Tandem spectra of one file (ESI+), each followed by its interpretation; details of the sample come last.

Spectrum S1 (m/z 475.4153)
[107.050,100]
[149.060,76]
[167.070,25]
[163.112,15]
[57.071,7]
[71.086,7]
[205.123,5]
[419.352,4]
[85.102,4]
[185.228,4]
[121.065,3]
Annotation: Likely octadecyl 3-(3-tert-butyl-4-hydroxyphenyl)propanoate, CCCCCCCCCCCCCCCCCCOC(=O)CCc1ccc(O)c(C(C)(C)C)c1 or a close isomer (C31H54O3, [M+H]+). Observed at 2437 s.
Chance of each structure for C31H54O3 [M+H]+: octadecyl 3-(3-tert-butyl-4-hydroxyphenyl)propanoate, CCCCCCCCCCCCCCCCCCOC(=O)CCc1ccc(O)c(C(C)(C)C)c1 (0.71); tetradecyl 3-(3,5-ditert-butyl-4-hydroxyphenyl)propanoate, CCCCCCCCCCCCCCOC(=O)CCc1cc(C(C)(C)C)c(O)c(C(C)(C)C)c1 (0.04); none of these (0.25)

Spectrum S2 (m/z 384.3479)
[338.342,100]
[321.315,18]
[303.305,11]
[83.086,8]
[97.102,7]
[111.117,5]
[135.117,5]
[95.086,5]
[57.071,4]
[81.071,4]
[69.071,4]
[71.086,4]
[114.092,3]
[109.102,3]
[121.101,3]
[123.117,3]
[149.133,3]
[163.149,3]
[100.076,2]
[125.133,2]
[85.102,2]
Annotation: Ion formula C23H46NO3+; adduct and structure open. Observed at 2531 s.

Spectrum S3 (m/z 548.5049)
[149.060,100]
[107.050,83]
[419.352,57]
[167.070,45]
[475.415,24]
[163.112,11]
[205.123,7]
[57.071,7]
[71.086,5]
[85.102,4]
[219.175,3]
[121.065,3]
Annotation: Assigned ions: 149.060 C9H9O2+, 107.050 C7H7O+. Likely Irganox 1076, CCCCCCCCCCCCCCCCCCOC(=O)CCc1cc(C(C)(C)C)c(O)c(C(C)(C)C)c1 or a close isomer (C35H62O3, [M+NH4]+). Class: Fatty Acyls. Observed at 2456 s.
Chance of each structure for C35H62O3 [M+NH4]+: Irganox 1076, CCCCCCCCCCCCCCCCCCOC(=O)CCc1cc(C(C)(C)C)c(O)c(C(C)(C)C)c1 (0.73); octadecyl 3-(2,3-ditert-butyl-4-hydroxyphenyl)propanoate, CCCCCCCCCCCCCCCCCCOC(=O)CCc1ccc(O)c(C(C)(C)C)c1C(C)(C)C (0.05); none of these (0.22)

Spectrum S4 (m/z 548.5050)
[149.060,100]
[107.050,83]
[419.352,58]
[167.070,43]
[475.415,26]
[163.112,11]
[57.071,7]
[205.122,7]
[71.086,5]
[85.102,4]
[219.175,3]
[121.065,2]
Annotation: Assigned ions: 149.060 C9H9O2+, 107.050 C7H7O+. Likely Irganox 1076, CCCCCCCCCCCCCCCCCCOC(=O)CCc1cc(C(C)(C)C)c(O)c(C(C)(C)C)c1 or a close isomer (C35H62O3, [M+NH4]+). Class: Fatty Acyls. Observed at 2542 s.
Chance of each structure for C35H62O3 [M+NH4]+: Irganox 1076, CCCCCCCCCCCCCCCCCCOC(=O)CCc1cc(C(C)(C)C)c(O)c(C(C)(C)C)c1 (0.73); octadecyl 3-(2,3-ditert-butyl-4-hydroxyphenyl)propanoate, CCCCCCCCCCCCCCCCCCOC(=O)CCc1ccc(O)c(C(C)(C)C)c1C(C)(C)C (0.05); none of these (0.22)

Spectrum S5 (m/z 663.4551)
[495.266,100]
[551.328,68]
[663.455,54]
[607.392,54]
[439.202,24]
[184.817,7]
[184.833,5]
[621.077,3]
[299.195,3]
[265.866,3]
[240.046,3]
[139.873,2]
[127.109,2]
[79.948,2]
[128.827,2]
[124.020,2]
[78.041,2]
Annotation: Likely Tris(2,4-di-tert-butylphenyl)phosphate, CC(C)(C)c1ccc(OP(=O)(Oc2ccc(C(C)(C)C)cc2C(C)(C)C)Oc2ccc(C(C)(C)C)cc2C(C)(C)C)c(C(C)(C)C)c1 (C42H63O4P, [M+H]+). Observed at 2438 s.

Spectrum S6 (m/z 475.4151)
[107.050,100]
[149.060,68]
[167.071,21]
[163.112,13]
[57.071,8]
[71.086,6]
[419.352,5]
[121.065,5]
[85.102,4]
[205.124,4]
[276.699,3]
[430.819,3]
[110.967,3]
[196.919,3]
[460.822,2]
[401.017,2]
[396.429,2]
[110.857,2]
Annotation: Main product ions: 167.071 C9H11O3+, 149.060 C9H9O2+, 107.050 C7H7O+. Likely octadecyl 3-(3-tert-butyl-4-hydroxyphenyl)propanoate, CCCCCCCCCCCCCCCCCCOC(=O)CCc1ccc(O)c(C(C)(C)C)c1 or a close isomer (C31H54O3, [M+H]+). Class: Fatty Acyls. Observed at 2497 s.
Chance of each structure for C31H54O3 [M+H]+: octadecyl 3-(3-tert-butyl-4-hydroxyphenyl)propanoate, CCCCCCCCCCCCCCCCCCOC(=O)CCc1ccc(O)c(C(C)(C)C)c1 (0.71); tetradecyl 3-(3,5-ditert-butyl-4-hydroxyphenyl)propanoate, CCCCCCCCCCCCCCOC(=O)CCc1cc(C(C)(C)C)c(O)c(C(C)(C)C)c1 (0.04); none of these (0.25)

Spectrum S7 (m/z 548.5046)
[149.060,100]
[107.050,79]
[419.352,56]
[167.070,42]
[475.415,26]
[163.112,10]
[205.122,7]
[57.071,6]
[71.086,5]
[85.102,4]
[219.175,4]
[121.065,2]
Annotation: Assigned ions: 205.122 C13H17O2+, 167.070 C9H11O3+, 163.112 C11H15O+, 149.060 C9H9O2+, 107.050 C7H7O+, 57.071 C4H9+. Likely Irganox 1076, CCCCCCCCCCCCCCCCCCOC(=O)CCc1cc(C(C)(C)C)c(O)c(C(C)(C)C)c1 or a close isomer (C35H62O3, [M+NH4]+). Class: Fatty Acyls. Observed at 2486 s.
Chance of each structure for C35H62O3 [M+NH4]+: Irganox 1076, CCCCCCCCCCCCCCCCCCOC(=O)CCc1cc(C(C)(C)C)c(O)c(C(C)(C)C)c1 (0.73); octadecyl 3-(2,3-ditert-butyl-4-hydroxyphenyl)propanoate, CCCCCCCCCCCCCCCCCCOC(=O)CCc1ccc(O)c(C(C)(C)C)c1C(C)(C)C (0.05); none of these (0.22)

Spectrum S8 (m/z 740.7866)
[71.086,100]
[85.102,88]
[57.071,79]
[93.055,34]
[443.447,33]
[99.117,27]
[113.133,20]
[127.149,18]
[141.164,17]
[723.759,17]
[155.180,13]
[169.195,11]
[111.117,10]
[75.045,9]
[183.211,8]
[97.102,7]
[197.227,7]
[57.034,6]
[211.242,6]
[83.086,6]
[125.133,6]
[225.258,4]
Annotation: Assigned ions: 85.102 C6H13+, 71.086 C5H11+. Ion C48H102NO3+, likely [M+NH4]+ of C48H98O3; structure open. Observed at 2514 s.

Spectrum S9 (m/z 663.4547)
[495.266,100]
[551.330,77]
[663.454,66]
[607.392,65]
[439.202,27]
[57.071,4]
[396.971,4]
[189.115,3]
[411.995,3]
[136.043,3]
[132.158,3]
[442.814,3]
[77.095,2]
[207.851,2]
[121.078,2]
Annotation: Peaks explained: 607.392 C38H56O4P+, 551.330 C34H48O4P+, 57.071 C4H9+. Likely Tris(2,4-di-tert-butylphenyl)phosphate, CC(C)(C)c1ccc(OP(=O)(Oc2ccc(C(C)(C)C)cc2C(C)(C)C)Oc2ccc(C(C)(C)C)cc2C(C)(C)C)c(C(C)(C)C)c1 (C42H63O4P, [M+H]+). Observed at 2469 s.
Chance of each structure for C42H63O4P [M+H]+: Tris(2,4-di-tert-butylphenyl)phosphate, CC(C)(C)c1ccc(OP(=O)(Oc2ccc(C(C)(C)C)cc2C(C)(C)C)Oc2ccc(C(C)(C)C)cc2C(C)(C)C)c(C(C)(C)C)c1 (0.79); tris(3,5-ditert-butylphenyl) phosphate, CC(C)(C)c1cc(OP(=O)(Oc2cc(C(C)(C)C)cc(C(C)(C)C)c2)Oc2cc(C(C)(C)C)cc(C(C)(C)C)c2)cc(C(C)(C)C)c1 (0.04); none of these (0.17)

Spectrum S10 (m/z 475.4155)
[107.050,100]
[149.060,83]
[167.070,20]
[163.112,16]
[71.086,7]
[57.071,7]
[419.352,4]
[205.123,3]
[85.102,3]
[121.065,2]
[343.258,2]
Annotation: Assigned ions: 167.070 C9H11O3+, 163.112 C11H15O+, 149.060 C9H9O2+, 107.050 C7H7O+, 71.086 C5H11+, 57.071 C4H9+. Likely octadecyl 3-(3-tert-butyl-4-hydroxyphenyl)propanoate, CCCCCCCCCCCCCCCCCCOC(=O)CCc1ccc(O)c(C(C)(C)C)c1 or a close isomer (C31H54O3, [M+H]+). Class: Fatty Acyls. Observed at 2522 s.
Chance of each structure for C31H54O3 [M+H]+: octadecyl 3-(3-tert-butyl-4-hydroxyphenyl)propanoate, CCCCCCCCCCCCCCCCCCOC(=O)CCc1ccc(O)c(C(C)(C)C)c1 (0.71); tetradecyl 3-(3,5-ditert-butyl-4-hydroxyphenyl)propanoate, CCCCCCCCCCCCCCOC(=O)CCc1cc(C(C)(C)C)c(O)c(C(C)(C)C)c1 (0.04); none of these (0.25)

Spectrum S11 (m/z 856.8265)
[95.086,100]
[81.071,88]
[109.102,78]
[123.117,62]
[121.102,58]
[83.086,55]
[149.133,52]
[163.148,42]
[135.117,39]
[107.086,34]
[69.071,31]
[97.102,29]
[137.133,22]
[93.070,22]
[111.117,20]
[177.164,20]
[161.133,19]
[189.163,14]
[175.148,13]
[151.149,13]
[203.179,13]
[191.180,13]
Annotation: Low-mass fragments fit 123.117 C9H15+, 121.102 C9H13+, 109.102 C8H13+, 95.086 C7H11+, 81.071 C6H9+. No formula scored well. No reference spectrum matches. Observed at 2507 s.

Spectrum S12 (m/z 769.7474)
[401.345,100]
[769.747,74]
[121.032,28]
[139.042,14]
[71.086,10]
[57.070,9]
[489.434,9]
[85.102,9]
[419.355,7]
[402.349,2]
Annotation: Low-mass fragments fit 85.102 C6H13+, 71.086 C5H11+, 57.070 C4H9+. No formula scored well. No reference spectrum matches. Observed at 2435 s.

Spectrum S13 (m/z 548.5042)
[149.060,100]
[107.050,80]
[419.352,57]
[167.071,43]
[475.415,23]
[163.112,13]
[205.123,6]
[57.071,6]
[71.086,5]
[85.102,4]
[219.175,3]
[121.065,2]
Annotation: Main product ions: 167.071 C9H11O3+, 149.060 C9H9O2+, 107.050 C7H7O+. Likely Irganox 1076, CCCCCCCCCCCCCCCCCCOC(=O)CCc1cc(C(C)(C)C)c(O)c(C(C)(C)C)c1 or a close isomer (C35H62O3, [M+NH4]+). Observed at 2507 s.
Chance of each structure for C35H62O3 [M+NH4]+: Irganox 1076, CCCCCCCCCCCCCCCCCCOC(=O)CCc1cc(C(C)(C)C)c(O)c(C(C)(C)C)c1 (0.73); octadecyl 3-(2,3-ditert-butyl-4-hydroxyphenyl)propanoate, CCCCCCCCCCCCCCCCCCOC(=O)CCc1ccc(O)c(C(C)(C)C)c1C(C)(C)C (0.05); none of these (0.22)

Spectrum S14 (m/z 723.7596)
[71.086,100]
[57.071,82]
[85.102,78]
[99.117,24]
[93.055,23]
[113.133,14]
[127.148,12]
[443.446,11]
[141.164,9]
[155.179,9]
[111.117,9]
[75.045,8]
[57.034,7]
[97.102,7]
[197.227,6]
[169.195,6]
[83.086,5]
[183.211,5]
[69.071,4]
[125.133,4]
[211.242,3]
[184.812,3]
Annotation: Fragments: 85.102 C6H13+, 71.086 C5H11+, 57.071 C4H9+. Ion C48H99O3+, likely [M+H]+ of C48H98O3; structure open. Observed at 2512 s.
Chance of each structure for C48H98O3 [M+H]+: CC(C)CCCC(C)CCCC(C)CCCC(C)CCCC(C)CCOC(CO)COCCC(C)CCCC(C)CCCC(C)CCCC(C)C (0.10); CC(C)CCCC(C)CCCC(C)CCCC(C)CCCC(C)CCOCC(CO)OCCC(C)CCCC(C)CCCC(C)CCCC(C)C (in silico) (0.03); none of these (0.87)

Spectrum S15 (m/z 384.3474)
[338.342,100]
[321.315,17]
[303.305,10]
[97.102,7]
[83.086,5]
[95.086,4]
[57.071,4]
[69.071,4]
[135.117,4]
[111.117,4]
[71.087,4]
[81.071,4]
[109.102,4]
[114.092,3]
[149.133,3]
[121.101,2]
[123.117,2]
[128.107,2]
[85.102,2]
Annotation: Mass differences fit CH2O2 to 338.342. Assigned ions: 303.305 C22H39+, 97.102 C7H13+, 95.086 C7H11+, 83.086 C6H11+, 69.071 C5H9+, 57.071 C4H9+. Ion formula C23H46NO3+; adduct and structure open. Observed at 2432 s.

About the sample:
Organism: Halapricum desulfurican
Mass spectrometer: Q Exactive
Study design: Intact polar lipids of haloarchaea isolated from hypersaline lakes were profiled by LC-MS/MS. Each species or strain was run once, so the design compares organisms without replicates.
Run details: material: archaeal cells, intact polar lipids; strain: HSR12-1
Study: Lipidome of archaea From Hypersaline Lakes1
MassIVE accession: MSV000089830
